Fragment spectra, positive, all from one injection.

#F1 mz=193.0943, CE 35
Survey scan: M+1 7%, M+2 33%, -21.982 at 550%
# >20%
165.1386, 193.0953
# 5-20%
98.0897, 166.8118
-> Best ion formula, uncertain: C8H14N2NaO2+. Another ion of the same compound would help confirm this. Some main peaks are unassigned, so the spectrum may be mixed. It comes off at 1300 s.

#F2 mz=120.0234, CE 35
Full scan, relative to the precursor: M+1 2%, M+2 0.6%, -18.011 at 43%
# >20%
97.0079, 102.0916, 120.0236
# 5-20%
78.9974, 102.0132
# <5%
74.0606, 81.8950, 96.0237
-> Neutral losses: H2O to 102.0132. It comes off at 1303 s.

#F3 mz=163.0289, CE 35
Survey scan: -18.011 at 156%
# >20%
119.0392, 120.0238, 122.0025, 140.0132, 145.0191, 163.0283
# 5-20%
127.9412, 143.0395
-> Neutral losses: H2O to 145.0191, HNCO to 120.0238, CO2 to 119.0392. It comes off at 1313 s.

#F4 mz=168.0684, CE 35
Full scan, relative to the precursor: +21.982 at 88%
# >20%
168.0684 [C5H14NO3S+ (precursor)]
# 5-20%
52.2355, 104.5445, 109.0308 [C3H9O2S+ (loss of C2H5NO)], 118.7531, 123.0111 [C3H7O3S+ (loss of C2H7N)]
-> Best ion formula, uncertain: C5H14NO3S+. Possibly formed in the source. It comes off at 1313 s.

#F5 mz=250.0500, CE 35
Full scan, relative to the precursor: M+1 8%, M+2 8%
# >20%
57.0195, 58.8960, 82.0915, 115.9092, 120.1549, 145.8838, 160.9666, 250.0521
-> Composition C7H17KNO4S+; not identified further. Another ion of the same compound would help confirm this. It comes off at 1316 s.

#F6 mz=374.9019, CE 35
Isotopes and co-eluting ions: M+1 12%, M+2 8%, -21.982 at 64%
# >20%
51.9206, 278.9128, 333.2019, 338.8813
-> Reads as inorganic or metal-containing ion. It comes off at 1317 s.

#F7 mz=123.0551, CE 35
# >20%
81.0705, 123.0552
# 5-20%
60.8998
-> Composition C6H7N2O+; not identified further. A better scan would help confirm this. The spectrum may be mixed. It comes off at 1317 s.

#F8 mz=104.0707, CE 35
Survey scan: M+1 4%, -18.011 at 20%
# >20%
58.0658 [C3H8N+ (loss of CH2O2)], 86.0605 [C4H8NO+ (loss of H2O)], 104.0708 [C4H10NO2+ (precursor)]
# 5-20%
89.9334, 97.0078
-> Composition C4H10NO2+; not identified further. A better scan would help confirm this. It comes off at 1320 s.

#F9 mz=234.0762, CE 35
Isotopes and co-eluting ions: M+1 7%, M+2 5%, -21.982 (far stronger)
# >20%
144.9926 [C3H6NaO3S+ (loss of C4H11NO)], 234.0762 [C7H17NNaO4S+ (precursor)]
# 5-20%
112.0733 [C4H11NNaO+ (loss of C3H6O3S)], 186.0194
# <5%
96.9839, 163.0027
-> [M+Na]+ of C7H17NO4S; best candidate, uncertain: C[N+](C)(CCO)CCCS(=O)(=O)[O-]. Class: Organic sulfonic acids and derivatives. It comes off at 1320 s.
Ranked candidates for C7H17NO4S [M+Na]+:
- C[N+](C)(CCO)CCCS(=O)(=O)[O-], p=0.53
- something else, p=0.47

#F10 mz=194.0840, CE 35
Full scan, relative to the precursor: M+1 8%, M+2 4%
# >20%
72.0813 [C4H10N+ (loss of C3H6O3S)], 123.0109 [C3H7O3S+ (loss of C4H9N)], 194.0841 [C7H16NO3S+ (precursor)]
# 5-20%
71.0734, 147.0798, 164.0370 [C5H10NO3S+ (loss of C2H6)]
# <5%
58.0340, 70.0656, 84.0810, 105.8636, 141.0211
-> Best ion formula, uncertain: C7H16NO3S+. It comes off at 1323 s.

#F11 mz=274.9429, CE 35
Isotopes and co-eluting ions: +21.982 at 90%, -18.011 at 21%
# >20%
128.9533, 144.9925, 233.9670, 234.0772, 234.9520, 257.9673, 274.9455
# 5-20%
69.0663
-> Reads as inorganic or metal-containing ion. It comes off at 1323 s.

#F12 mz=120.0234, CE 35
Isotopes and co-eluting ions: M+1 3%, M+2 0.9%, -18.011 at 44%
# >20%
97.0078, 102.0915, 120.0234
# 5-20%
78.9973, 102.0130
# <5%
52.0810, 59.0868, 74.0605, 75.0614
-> Not annotated. It comes off at 1326 s.

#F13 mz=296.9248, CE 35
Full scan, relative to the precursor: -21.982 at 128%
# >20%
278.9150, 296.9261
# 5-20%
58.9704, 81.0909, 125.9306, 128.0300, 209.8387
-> Reads as inorganic or metal-containing ion. It comes off at 1329 s.

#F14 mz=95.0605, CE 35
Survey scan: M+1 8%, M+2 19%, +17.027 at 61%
# >20%
95.0606 [C5H7N2+ (precursor)]
# 5-20%
67.0548, 68.0500 [C4H6N+ (loss of HCN)]
# <5%
54.0345 [C3H4N+ (loss of C2H3N)], 81.9640
-> Ion C5H7N2+, likely [M+H]+ of C5H6N2; structure open. It comes off at 1330 s.
Ranked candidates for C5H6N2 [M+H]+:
- 2-methylpyrazine, Cc1cnccn1, p=0.18
- 1-Vinylimidazole, C=Cn1ccnc1, p=0.07
- something else, p=0.75

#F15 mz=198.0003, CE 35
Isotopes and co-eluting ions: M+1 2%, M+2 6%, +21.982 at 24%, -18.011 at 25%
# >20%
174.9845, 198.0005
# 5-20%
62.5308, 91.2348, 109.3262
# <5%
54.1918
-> Reads as inorganic or metal-containing ion. A better scan would help confirm this. It comes off at 1333 s.

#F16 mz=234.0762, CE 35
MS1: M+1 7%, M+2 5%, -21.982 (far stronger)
# >20%
144.9927 [C3H6NaO3S+ (loss of C4H11NO)], 234.0762 [C7H17NNaO4S+ (precursor)]
# 5-20%
112.0733 [C4H11NNaO+ (loss of C3H6O3S)], 186.0190
# <5%
163.0033
-> [M+Na]+ of C7H17NO4S; best candidate, uncertain: C[N+](C)(CCO)CCCS(=O)(=O)[O-]. Class: Organic sulfonic acids and derivatives. It comes off at 1343 s.
Ranked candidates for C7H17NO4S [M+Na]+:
- C[N+](C)(CCO)CCCS(=O)(=O)[O-], p=0.53
- something else, p=0.47

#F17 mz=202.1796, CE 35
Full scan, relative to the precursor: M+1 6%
# >20%
102.0917 [C5H12NO+ (loss of C6H12O)], 202.1800 [C11H24NO2+ (precursor)]
# 5-20%
62.0607 [C2H8NO+ (loss of C9H16O)], 77.0820, 85.0651 [C5H9O+ (loss of C6H15NO)]
-> [M+H]+ of C11H23NO2; best candidate, uncertain: 4-Hydroxy-1-(2-hydroxyethyl)-2,2,6,6-tetramethylpiperidine, CC1(C)CC(O)CC(C)(C)N1CCO. It comes off at 1343 s.
Ranked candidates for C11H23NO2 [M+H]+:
- 4-Hydroxy-1-(2-hydroxyethyl)-2,2,6,6-tetramethylpiperidine, CC1(C)CC(O)CC(C)(C)N1CCO, p=0.65
- 1-(methoxymethyl)-2,2,6,6-tetramethylpiperidin-4-ol, COCN1C(C)(C)CC(O)CC1(C)C, p=0.03
- something else, p=0.32

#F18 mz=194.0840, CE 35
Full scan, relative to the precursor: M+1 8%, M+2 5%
# >20%
72.0813 [C4H10N+ (loss of C3H6O3S)], 123.0109 [C3H7O3S+ (loss of C4H9N)], 194.0842 [C7H16NO3S+ (precursor)]
# 5-20%
71.0734, 141.0210, 164.0373 [C5H10NO3S+ (loss of C2H6)]
# <5%
59.0496, 128.9062, 135.0440, 147.0801, 181.9512
-> Best ion formula, uncertain: C7H16NO3S+. It comes off at 1346 s.

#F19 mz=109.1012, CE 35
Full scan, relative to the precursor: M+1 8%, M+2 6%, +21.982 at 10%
# >20%
67.0548 [C5H7+ (loss of C3H6)], 81.0704 [C6H9+ (loss of C2H4)], 109.1017 [C8H13+ (precursor)]
# 5-20%
67.0761
-> Composition C8H13+; not identified further. A better scan would help confirm this. It comes off at 1346 s.

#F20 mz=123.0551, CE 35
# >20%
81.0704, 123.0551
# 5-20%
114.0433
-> Composition C6H7N2O+; not identified further. A better scan would help confirm this. The spectrum may be mixed. It comes off at 1352 s.

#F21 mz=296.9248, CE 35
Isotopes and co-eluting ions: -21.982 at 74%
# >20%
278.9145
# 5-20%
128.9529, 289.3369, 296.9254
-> Reads as inorganic or metal-containing ion. A better scan would help confirm this. It comes off at 1353 s.

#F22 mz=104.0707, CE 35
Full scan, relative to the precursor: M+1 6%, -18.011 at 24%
# >20%
58.0658 [C3H8N+ (loss of CH2O2)], 86.0605 [C4H8NO+ (loss of H2O)], 104.0707 [C4H10NO2+ (precursor)]
# 5-20%
97.0077
-> Best ion formula, uncertain: C4H10NO2+. It comes off at 1356 s.
Ranked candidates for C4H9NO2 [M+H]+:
- 2-(dimethylamino)-2-hydroxyacetaldehyde, CN(C)C(O)C=O, p=0.23
- Dimethylglycine, CN(C)CC(=O)O, p=0.07
- N-Ethylglycine, CCNCC(=O)O, p=0.04
- something else, p=0.66

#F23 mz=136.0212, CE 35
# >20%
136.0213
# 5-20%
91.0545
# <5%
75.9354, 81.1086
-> Best ion formula, uncertain: C7H6NS+. The spectrum may be mixed. It comes off at 1359 s.

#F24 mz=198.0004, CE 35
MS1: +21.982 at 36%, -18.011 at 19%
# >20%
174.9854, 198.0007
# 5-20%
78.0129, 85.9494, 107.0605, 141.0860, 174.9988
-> Reads as inorganic or metal-containing ion. A better scan would help confirm this. It comes off at 1362 s.

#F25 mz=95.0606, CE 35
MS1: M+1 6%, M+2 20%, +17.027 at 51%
# >20%
95.0607 [C5H7N2+ (precursor)]
# 5-20%
67.0548, 68.0500 [C4H6N+ (loss of HCN)]
-> Ion C5H7N2+, likely [M+H]+ of C5H6N2; structure open. It comes off at 1362 s.
Ranked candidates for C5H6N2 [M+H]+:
- 2-methylpyrazine, Cc1cnccn1, p=0.18
- 1-Vinylimidazole, C=Cn1ccnc1, p=0.07
- something else, p=0.75

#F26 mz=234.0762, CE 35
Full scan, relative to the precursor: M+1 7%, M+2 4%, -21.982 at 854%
# >20%
112.0735 [C4H11NNaO+ (loss of C3H6O3S)], 144.9927 [C3H6NaO3S+ (loss of C4H11NO)], 234.0761 [C7H17NNaO4S+ (precursor)]
# 5-20%
128.9534, 186.0184
# <5%
163.0039 [C3H8NaO4S+ (loss of C4H9N)]
-> [M+Na]+ of C7H17NO4S; best candidate, uncertain: C[N+](C)(CCO)CCCS(=O)(=O)[O-]. Class: Organic sulfonic acids and derivatives. It comes off at 1366 s.
Ranked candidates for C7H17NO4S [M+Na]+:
- C[N+](C)(CCO)CCCS(=O)(=O)[O-], p=0.53
- something else, p=0.47

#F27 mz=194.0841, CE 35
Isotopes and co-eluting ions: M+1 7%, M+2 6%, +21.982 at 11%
# >20%
72.0813 [C4H10N+ (loss of C3H6O3S)], 123.0109 [C3H7O3S+ (loss of C4H9N)], 194.0842 [C7H16NO3S+ (precursor)]
# 5-20%
71.0734, 164.0370 [C5H10NO3S+ (loss of C2H6)]
# <5%
52.9460, 70.0656, 74.9122, 93.0963, 98.0969, 112.1118, 122.1449, 141.0210, 147.0798
-> Best ion formula, uncertain: C7H16NO3S+. It comes off at 1369 s.

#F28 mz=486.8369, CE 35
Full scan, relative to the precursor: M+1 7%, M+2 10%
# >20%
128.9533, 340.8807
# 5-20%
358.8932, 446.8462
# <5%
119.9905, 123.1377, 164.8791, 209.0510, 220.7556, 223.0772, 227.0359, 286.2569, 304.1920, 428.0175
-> Reads as inorganic or metal-containing ion. It comes off at 1369 s.

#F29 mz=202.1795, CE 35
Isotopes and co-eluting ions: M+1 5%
# >20%
62.0606 [C2H8NO+ (loss of C9H16O)], 102.0914 [C5H12NO+ (loss of C6H12O)], 202.1798 [C11H24NO2+ (precursor)]
# 5-20%
83.0230, 135.1498, 150.8994
-> Likely 4-Hydroxy-1-(2-hydroxyethyl)-2,2,6,6-tetramethylpiperidine, CC1(C)CC(O)CC(C)(C)N1CCO (C11H23NO2, [M+H]+). It comes off at 1369 s.
Ranked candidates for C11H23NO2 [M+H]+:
- 4-Hydroxy-1-(2-hydroxyethyl)-2,2,6,6-tetramethylpiperidine, CC1(C)CC(O)CC(C)(C)N1CCO, p=0.77
- 1-(methoxymethyl)-2,2,6,6-tetramethylpiperidin-4-ol, COCN1C(C)(C)CC(O)CC1(C)C, p=0.03
- something else, p=0.20

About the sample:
Sample origin: Mus musculus
Mass spectrometer: Thermo Q Exactive Orbitrap
Study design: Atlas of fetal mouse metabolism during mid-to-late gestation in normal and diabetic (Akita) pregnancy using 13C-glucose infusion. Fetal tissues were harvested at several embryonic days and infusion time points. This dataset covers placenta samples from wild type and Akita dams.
Genotype: Akita (diabetic dam)
Material: placenta
Method: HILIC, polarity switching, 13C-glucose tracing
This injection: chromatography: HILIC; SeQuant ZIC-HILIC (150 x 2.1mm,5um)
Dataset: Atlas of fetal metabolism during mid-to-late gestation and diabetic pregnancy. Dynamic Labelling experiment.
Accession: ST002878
